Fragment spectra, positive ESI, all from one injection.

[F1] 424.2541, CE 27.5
67.055  124 = C5H7+, 69.071  219 = C5H9+, 70.084  129, 81.071  287 = C6H9+, 85.029  293 = C4H5O2+
95.086  114 = C7H11+, 105.070  137 = C8H9+, 107.086  102 = C8H11+, 119.086  96 = C9H11+, 121.101  130 = C9H13+
123.117  351 = C9H15+, 147.117  377 = C11H15+, 163.039  97 = C9H7O3+, 165.127  251 = C11H17O+, 183.138  1000 = C11H19O2+
201.149  877 = C11H21O3+, 261.123  129, 382.100  152
Call: Likely formula C19H34O9 ([M+NH4]+, ion C19H38NO9+). Estimated probability 0.79.

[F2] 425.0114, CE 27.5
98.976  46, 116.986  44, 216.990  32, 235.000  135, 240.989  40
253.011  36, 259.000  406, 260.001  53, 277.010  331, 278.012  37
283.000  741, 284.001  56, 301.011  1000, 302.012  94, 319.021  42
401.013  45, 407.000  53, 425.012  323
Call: Reads as metal adduct ion. Estimated probability 0.53.

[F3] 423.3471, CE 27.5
55.055  166 = C4H7+, 67.055  207 = C5H7+, 69.034  110 = C4H5O+, 69.071  252 = C5H9+, 79.055  88 = C6H7+
81.071  252 = C6H9+, 83.086  139 = C6H11+, 93.071  151 = C7H9+, 95.086  209 = C7H11+, 97.102  90 = C7H13+
105.070  86 = C8H9+, 107.086  98 = C8H11+, 109.102  132 = C8H13+, 123.044  361 = C7H7O2+, 137.060  112 = C8H9O2+
145.101  91 = C11H13+, 387.326  267 = C26H43O2+ (loss of 2 H2O), 405.337  1000 = C26H45O3+ (loss of H2O)
Call: Likely formula C26H46O4 ([M+H]+, ion C26H47O4+). Estimated probability 0.78.

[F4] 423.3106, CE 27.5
55.055  68 = C4H7+, 67.055  160 = C5H7+, 69.071  82 = C5H9+, 79.055  146 = C6H7+, 81.071  187 = C6H9+
93.071  119 = C7H9+, 95.086  168 = C7H11+, 105.070  68 = C8H9+, 107.086  98 = C8H11+, 109.065  195 = C7H9O+
109.102  76 = C8H13+, 119.086  69 = C9H11+, 123.081  422 = C8H11O+, 135.081  96 = C9H11O+, 179.143  858 = C12H19O+
331.263  376, 349.274  85, 423.311  1000 = precursor
Call: Likely formula C25H42O5 ([M+H]+, ion C25H43O5+). Estimated probability 0.83.
Candidates for C25H42O5 [M+H]+, with the chance of each: CCCCCc1oc(C=CCCCCCCCCC(=O)OCC(O)CO)c(C)c1C (in silico) (16%) | other (84%)

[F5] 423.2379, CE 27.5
55.055  72 = C4H7+, 67.055  87 = C5H7+, 68.998  51 = C3HO2+, 69.071  84 = C5H9+, 79.055  57 = C6H7+
81.071  100 = C6H9+, 83.086  75 = C6H11+, 93.071  67 = C7H9+, 95.086  159 = C7H11+, 107.086  40 = C8H11+
109.102  54 = C8H13+, 111.008  101 = C5H3O3+, 121.102  66 = C9H13+, 127.039  1000 = C6H7O3+, 135.117  42 = C10H15+
307.191  172 = C18H27O4+, 321.206  56 = C19H29O4+, 349.201  442 = C20H29O5+ (loss of C3H6O2)
Call: Best ion formula, uncertain: C23H35O7+. Estimated probability 0.87.

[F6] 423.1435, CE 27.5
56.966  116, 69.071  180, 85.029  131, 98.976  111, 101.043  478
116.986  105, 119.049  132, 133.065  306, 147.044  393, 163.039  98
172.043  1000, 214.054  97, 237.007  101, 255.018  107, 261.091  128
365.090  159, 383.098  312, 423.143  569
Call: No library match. Candidate ion formulas, none certain: C16H27N2O9S+ (score 0.36, explains 61%). Mass differences fit C6H10O5 to 261.091.

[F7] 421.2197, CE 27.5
55.055  22 = C4H7+, 57.034  20 = C3H5O+, 67.055  79 = C5H7+, 69.071  32 = C5H9+, 79.055  59 = C6H7+
81.071  56 = C6H9+, 91.055  46 = C7H7+, 93.071  70 = C7H9+, 95.086  68 = C7H11+, 105.070  22 = C8H9+
107.086  27 = C8H11+, 109.101  33 = C8H13+, 119.086  26 = C9H11+, 121.101  25 = C9H13+, 147.117  21 = C11H15+
159.117  21 = C12H15+, 171.117  28 = C13H15+, 421.219  1000 = precursor
Call: Best ion formula, uncertain: C21H34NaO7+. Estimated probability 0.57.

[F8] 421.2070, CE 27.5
55.055  543 = C4H7+, 57.071  145 = C4H9+, 69.034  185 = C4H5O+, 69.071  592 = C5H9+, 71.086  588 = C5H11+
83.086  804 = C6H11+, 85.029  268 = C4H5O2+, 87.008  131 = C3H3O3+, 97.029  160 = C5H5O2+, 97.102  145 = C7H13+
99.081  1000 = C6H11O+, 115.039  250 = C5H7O3+, 129.128  130 = C8H17O+, 157.159  131 = C10H21O+, 173.154  298 = C10H21O2+
201.039  113 = C8H9O6+, 219.050  94 = C8H11O7+, 247.045  188 = C9H11O8+
Call: Likely formula C19H32O10 ([M+H]+, ion C19H33O10+). Estimated probability 0.83.

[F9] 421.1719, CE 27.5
81.034  95 = C5H5O+, 97.065  56 = C6H9O+, 109.102  79 = C8H13+, 115.076  69 = C6H11O2+, 133.101  57 = C10H13+
137.060  36, 172.087  58 = C10H10N3+, 173.096  43 = C12H13O+, 187.074  122 = C10H9N3O+•, 199.074  84
216.077  59 = C11H10N3O2+, 216.101  38, 221.117  36, 243.088  558, 244.096  1000
378.154  425 = C17H22N4O6+•, 379.161  438, 421.174  120 = precursor
Call: Likely formula C19H24N4O7 ([M+H]+, ion C19H25N4O7+). Estimated probability 0.88.
Candidates for C19H24N4O7 [M+H]+, with the chance of each: CC(=O)N1c2cc(C)c(C)cc2N(CC(O)C(O)C(O)CO)c2[nH]c(=O)[nH]c(=O)c21 (in silico) (20%) | other (80%)

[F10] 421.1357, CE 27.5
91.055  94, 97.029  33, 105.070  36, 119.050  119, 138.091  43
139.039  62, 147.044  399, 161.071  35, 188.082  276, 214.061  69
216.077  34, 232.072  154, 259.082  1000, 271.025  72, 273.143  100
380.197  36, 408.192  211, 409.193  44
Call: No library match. Formula: undetermined. Mass differences fit C6H10O5 to 259.082. By mass alone: 139.039 C7H7O3+, 91.055 C7H7+.

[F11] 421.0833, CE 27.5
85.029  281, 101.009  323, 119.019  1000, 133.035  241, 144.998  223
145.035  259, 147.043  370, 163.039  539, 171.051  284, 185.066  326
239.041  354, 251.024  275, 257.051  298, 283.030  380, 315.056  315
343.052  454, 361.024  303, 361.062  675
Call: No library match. Formula: undetermined. By mass alone: 85.029 C4H5O2+.

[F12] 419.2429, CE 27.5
55.055  73 = C4H7+, 67.055  65 = C5H7+, 69.071  104 = C5H9+, 81.071  99 = C6H9+, 83.086  71 = C6H11+
93.071  65 = C7H9+, 95.086  79 = C7H11+, 97.065  50 = C6H9O+, 107.086  52 = C8H11+, 111.008  135 = C5H3O3+
127.039  84 = C6H7O3+, 139.039  292 = C7H7O3+, 223.133  58 = C13H19O3+, 237.148  55 = C14H21O3+, 307.227  126 = C19H31O3+
335.222  350, 377.233  71 = C22H33O5+ (loss of C2H2O), 419.243  1000 = precursor
Call: Likely formula C24H34O6 ([M+H]+, ion C24H35O6+). Estimated probability 0.84.
Candidates for C24H34O6 [M+H]+, with the chance of each: O=c1cc(O)cc(CCCCCCCCCCCCCCc2cc(O)cc(=O)o2)o1 (in silico) (22%) | other (78%)

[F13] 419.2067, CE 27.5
55.055  92 = C4H7+, 67.055  53 = C5H7+, 68.998  84 = C3HO2+, 69.071  117 = C5H9+, 81.071  85 = C6H9+
83.086  90 = C6H11+, 93.071  69 = C7H9+, 95.086  84 = C7H11+, 97.102  60 = C7H13+, 107.086  62 = C8H11+
111.008  214 = C5H3O3+, 121.102  78 = C9H13+, 127.039  369 = C6H7O3+, 139.039  220 = C7H7O3+, 223.169  56 = C14H23O2+
265.180  341 = C16H25O3+, 293.175  1000 = C17H25O4+, 419.207  251 = precursor
Call: Best ion formula, uncertain: C23H31O7+. Estimated probability 0.74.

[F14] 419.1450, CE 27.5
69.034  39, 81.034  22, 85.029  74 = C4H5O2+, 97.029  24, 169.076  128 = C11H9N2+
183.092  39, 184.076  52 = C12H10NO+, 193.076  82 = C13H9N2+, 211.087  330 = C13H11N2O+, 229.097  321 = C13H13N2O2+
239.082  69 = C14H11N2O2+, 257.092  1000 = C14H13N2O3+, 258.095  21, 419.144  51 = precursor
Call: Best ion formula, uncertain: C20H23N2O8+. Estimated probability 0.61.

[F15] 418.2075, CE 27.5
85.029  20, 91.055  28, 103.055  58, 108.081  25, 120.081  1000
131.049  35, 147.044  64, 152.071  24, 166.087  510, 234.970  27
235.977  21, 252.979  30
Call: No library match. Candidate ion formulas, none certain: C19H32NO9+ (score 0.84, explains 76%). The first would be C19H28O9 as [M+NH4]+. Under C19H32NO9+: peaks explained: 166.087 C9H12NO2+, 147.044 C9H7O2+, 103.055 C8H7+.

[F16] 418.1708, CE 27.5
55.055  108 = C4H7+, 67.055  42 = C5H7+, 69.034  59 = C4H5O+, 81.034  50 = C5H5O+, 85.029  72 = C4H5O2+
91.076  58 = C4H11O2+, 95.086  39, 109.029  40 = C6H5O2+, 109.101  88 = C8H13+, 124.112  34
125.096  125 = C8H13O+, 127.039  63 = C6H7O3+, 140.107  582 = C8H14NO+, 149.023  183 = C8H5O3+, 152.107  131 = C9H14NO+
154.123  63 = C9H16NO+, 170.118  1000 = C9H16NO2+, 221.081  58 = C12H13O4+
Call: Best ion formula, uncertain: C18H28NO10+. Estimated probability 0.83.

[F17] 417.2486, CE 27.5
55.055  298 = C4H7+, 71.050  131 = C4H7O+, 83.050  577 = C5H7O+, 85.029  135 = C4H5O2+, 93.070  164 = C7H9+
105.070  140 = C8H9+, 107.086  127 = C8H11+, 109.102  208 = C8H13+, 121.101  477 = C9H13+, 133.102  140 = C10H13+
149.133  129 = C11H17+, 151.112  168 = C10H15O+, 159.117  163 = C12H15+, 201.164  136 = C15H21+, 219.175  375 = C15H23O+
227.082  150, 237.185  1000 = C15H25O2+, 255.077  159
Call: Likely formula C21H36O8 ([M+H]+, ion C21H37O8+). Estimated probability 0.79.

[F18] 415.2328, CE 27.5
55.055  91 = C4H7+, 57.034  69 = C3H5O+, 67.055  105 = C5H7+, 69.071  63 = C5H9+, 81.071  134 = C6H9+
83.086  75 = C6H11+, 93.070  39, 95.086  221 = C7H11+, 97.102  82 = C7H13+, 103.039  46 = C4H7O3+
109.101  111 = C8H13+, 133.101  48 = C10H13+, 175.149  84 = C13H19+, 295.191  1000 = C17H27O4+, 296.193  41
305.173  91, 341.195  51, 397.225  122
Call: Likely formula C21H34O8 ([M+H]+, ion C21H35O8+). Estimated probability 0.84.

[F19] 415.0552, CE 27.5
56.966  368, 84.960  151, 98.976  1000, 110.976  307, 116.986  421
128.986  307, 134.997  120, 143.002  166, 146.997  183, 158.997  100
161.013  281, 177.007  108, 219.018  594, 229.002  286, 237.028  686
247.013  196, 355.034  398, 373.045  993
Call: Likely calcium adduct ion: CaC15H19O11+. Estimated probability 0.82.

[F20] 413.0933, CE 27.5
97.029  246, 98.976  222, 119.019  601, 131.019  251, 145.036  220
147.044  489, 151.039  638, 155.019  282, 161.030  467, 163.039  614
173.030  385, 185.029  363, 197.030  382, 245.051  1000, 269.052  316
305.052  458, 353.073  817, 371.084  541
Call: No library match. Formula: undetermined. Mass differences fit C2H2O to 371.084, C2H4O2 to 353.073. By mass alone: 97.029 C5H5O2+.

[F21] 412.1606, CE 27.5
79.055  155 = C6H7+, 107.050  194 = C7H7O+, 113.024  112 = C5H5O3+, 129.070  105 = C10H9+, 159.081  185 = C11H11O+
167.085  108 = C13H11+, 185.096  115 = C13H13O+, 195.080  85 = C14H11O+, 213.091  1000 = C14H13O2+, 219.101  105 = C13H15O3+
231.102  241 = C14H15O3+, 259.097  87 = C15H15O4+, 277.109  117 = C15H17O5+, 317.102  416 = C17H17O6+ (loss of C2H9NO3), 335.113  281 = C17H19O7+ (loss of C2H7NO2)
345.098  226 = C18H17O7+ (loss of CH9NO2), 363.108  806 = C18H19O8+ (loss of CH7NO), 381.119  143 = C18H21O9+ (loss of CH5N)
Call: Best ion formula, uncertain: C19H26NO9+. Estimated probability 0.70.

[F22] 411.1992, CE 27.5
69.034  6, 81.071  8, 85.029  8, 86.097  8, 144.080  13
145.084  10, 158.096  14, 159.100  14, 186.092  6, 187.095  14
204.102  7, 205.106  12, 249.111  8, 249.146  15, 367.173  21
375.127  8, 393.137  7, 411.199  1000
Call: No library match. Formula: undetermined. Mass differences fit C6H10O5 to 249.146. By mass alone: 158.096 C11H12N+, 86.097 C5H12N+, 81.071 C6H9+, 69.034 C4H5O+. Commonly read as 86.097 (leucine or isoleucine immonium), though other structures fit.

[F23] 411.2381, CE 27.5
55.055  117 = C4H7+, 67.055  202 = C5H7+, 68.998  170 = C3HO2+, 69.071  103 = C5H9+, 79.055  141 = C6H7+
81.071  252 = C6H9+, 91.055  97 = C7H7+, 93.071  134 = C7H9+, 95.086  205 = C7H11+, 107.086  98 = C8H11+
111.008  294 = C5H3O3+, 119.086  98 = C9H11+, 121.102  100 = C9H13+, 127.039  107 = C6H7O3+, 133.101  100 = C10H13+
139.039  233 = C7H7O3+, 291.196  215 = C18H27O3+, 319.191  1000 = C19H27O4+ (loss of C3H8O3)
Call: Likely formula C22H34O7 ([M+H]+, ion C22H35O7+). Estimated probability 0.89.

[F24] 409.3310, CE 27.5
57.071  1000 = C4H9+, 69.071  339 = C5H9+, 71.086  776 = C5H11+, 81.071  527 = C6H9+, 83.086  194 = C6H11+
85.102  565 = C6H13+, 93.070  266 = C7H9+, 95.086  631 = C7H11+, 105.070  269 = C8H9+, 107.086  335 = C8H11+
109.102  301 = C8H13+, 115.076  280 = C6H11O2+, 127.076  375 = C7H11O2+, 137.133  205 = C10H17+, 151.076  420 = C9H11O2+
165.091  372 = C10H13O2+, 177.091  330 = C11H13O2+, 391.356  201
Call: Likely formula C25H44O4 ([M+H]+, ion C25H45O4+). Estimated probability 0.72.

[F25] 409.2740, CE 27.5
55.055  240 = C4H7+, 79.055  226 = C6H7+, 81.071  316 = C6H9+, 91.055  394 = C7H7+, 93.071  458 = C7H9+
95.050  508 = C6H7O+, 95.086  264 = C7H11+, 105.070  1000 = C8H9+, 107.086  270 = C8H11+, 119.086  717 = C9H11+
131.086  248 = C10H11+, 145.101  361 = C11H13+, 147.117  471 = C11H15+, 157.101  224 = C12H13+, 165.091  327 = C10H13O2+
175.112  353 = C12H15O+, 221.154  743 = C14H21O2+, 409.273  438 = precursor
Call: Likely formula C27H36O3 ([M+H]+, ion C27H37O3+). Estimated probability 0.80.
Candidates for C27H36O3 [M+H]+, with the chance of each: Apo-10'-violaxanthal, CC(C=CC=O)=CC=CC=C(C)C=CC=C(C)C=CC12OC1(C)CC(O)CC2(C)C (23%) | CC(C=CC=O)=CC=CC=C(C)C=CC=C(C)C1C=C2C(C)(C)CC(O)CC2(C)O1 (in silico) (5%) | CC(=O)CCCC(C)(C)C(=O)C=CC(C)=CC=CC(C)=CC=CC=C(C)C=CC=O (3%) | other (69%)

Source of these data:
Species named by the depositors: Nephrolepis auriculata
MS platform: Q Exactive
Project: Reference metabolome of Nephrolepis auriculata, several tissues, redundant spectra removed
